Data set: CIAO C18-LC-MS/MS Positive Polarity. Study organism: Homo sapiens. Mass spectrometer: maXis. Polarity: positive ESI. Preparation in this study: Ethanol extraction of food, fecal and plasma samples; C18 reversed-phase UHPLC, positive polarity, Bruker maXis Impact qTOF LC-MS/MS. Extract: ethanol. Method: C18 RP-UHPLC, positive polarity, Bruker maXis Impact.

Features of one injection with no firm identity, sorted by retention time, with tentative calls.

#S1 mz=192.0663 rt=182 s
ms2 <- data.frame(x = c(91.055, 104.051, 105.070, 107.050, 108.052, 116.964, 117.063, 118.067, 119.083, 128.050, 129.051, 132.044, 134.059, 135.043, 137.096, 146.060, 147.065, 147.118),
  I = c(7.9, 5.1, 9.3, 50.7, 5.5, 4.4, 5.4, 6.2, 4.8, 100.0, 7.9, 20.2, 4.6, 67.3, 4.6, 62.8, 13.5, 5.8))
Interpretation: [M+H]+ of C10H9NO3, probably (2-oxo-2,3-dihydro-1H-indol-3-yl)acetic acid, O=C(O)CC1C(O)=Nc2ccccc21. Class: Indoles and derivatives.
Structure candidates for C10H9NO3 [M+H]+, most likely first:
- (2-oxo-2,3-dihydro-1H-indol-3-yl)acetic acid, O=C(O)CC1C(O)=Nc2ccccc21: 82%
- something else: 18%
Assigned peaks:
- 146.060 C9H8NO+ (loss of CH2O2)
- 135.043 C8H7O2+ (loss of C2H3NO)
- 132.044 C8H6NO+ (*C1C(O)=Nc2ccccc21)
- 128.050 C9H6N+ (loss of CH2O2 + H2O)
- 107.050 C7H7O+ (loss of C3H3NO2)
- 105.070 C8H9+ (loss of C2HNO3)
- 104.051 C7H6N+ (loss of C3H4O3)
- 91.055 C7H7+ benzyl/tropylium

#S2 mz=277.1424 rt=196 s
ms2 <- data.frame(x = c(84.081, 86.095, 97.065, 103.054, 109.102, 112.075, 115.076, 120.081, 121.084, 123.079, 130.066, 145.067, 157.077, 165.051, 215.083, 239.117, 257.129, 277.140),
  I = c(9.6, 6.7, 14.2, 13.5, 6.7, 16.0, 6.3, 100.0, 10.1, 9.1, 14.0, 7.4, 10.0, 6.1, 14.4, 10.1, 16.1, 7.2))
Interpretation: Low-mass fragments fit 120.081 C8H10N+, 103.054 C8H7+, 97.065 C6H9O+, 84.081 C5H10N+. Commonly read as 120.081 (phenylalanine immonium), though other structures fit.

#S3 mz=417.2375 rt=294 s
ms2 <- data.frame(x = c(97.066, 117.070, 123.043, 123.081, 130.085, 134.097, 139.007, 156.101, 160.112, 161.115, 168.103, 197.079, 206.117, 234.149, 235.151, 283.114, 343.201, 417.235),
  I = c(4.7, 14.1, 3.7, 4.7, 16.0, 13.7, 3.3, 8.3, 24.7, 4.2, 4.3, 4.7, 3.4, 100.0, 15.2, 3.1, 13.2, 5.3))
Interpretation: [M+H]+ of C23H32N2O5; a weak lead is ramipril, CCOC(=O)C(CCc1ccccc1)NC(C)C(=O)N1C(C(=O)O)CC2CCCC21 or something close to it. Class: Carboxylic acids and derivatives.
Structure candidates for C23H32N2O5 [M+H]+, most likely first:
- ramipril, CCOC(=O)C(CCc1ccccc1)NC(C)C(=O)N1C(C(=O)O)CC2CCCC21: 63%
- Zabicipril, CCOC(=O)C(CCc1ccccc1)NC(C)C(=O)N1C2CCC(CC2)C1C(=O)O: 22%
- something else: 15%
Assigned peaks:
- 417.235 C23H33N2O5+ (precursor)
- 343.201 C20H27N2O3+ (loss of C3H6O2)
- 234.149 C14H20NO2+
- 168.103 C9H14NO2+
- 160.112 C11H14N+
- 134.097 C9H12N+
- 130.085 C6H12NO2+
- 117.070 C9H9+

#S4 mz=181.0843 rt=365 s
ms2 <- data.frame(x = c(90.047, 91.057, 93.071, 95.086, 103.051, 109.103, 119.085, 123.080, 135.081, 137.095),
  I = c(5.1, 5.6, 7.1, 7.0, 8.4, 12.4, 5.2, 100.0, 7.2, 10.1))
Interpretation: Precursor loses CO2 to 137.095. Low-mass fragments fit 135.081 C9H11O+, 95.086 C7H11+.

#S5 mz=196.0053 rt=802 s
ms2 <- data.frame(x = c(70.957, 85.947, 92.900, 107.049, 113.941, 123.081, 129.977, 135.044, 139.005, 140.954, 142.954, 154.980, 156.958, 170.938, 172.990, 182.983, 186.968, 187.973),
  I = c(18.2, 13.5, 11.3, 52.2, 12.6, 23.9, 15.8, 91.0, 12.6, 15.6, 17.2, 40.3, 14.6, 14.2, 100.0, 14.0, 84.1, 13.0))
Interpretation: Likely inorganic or metal-containing ion.
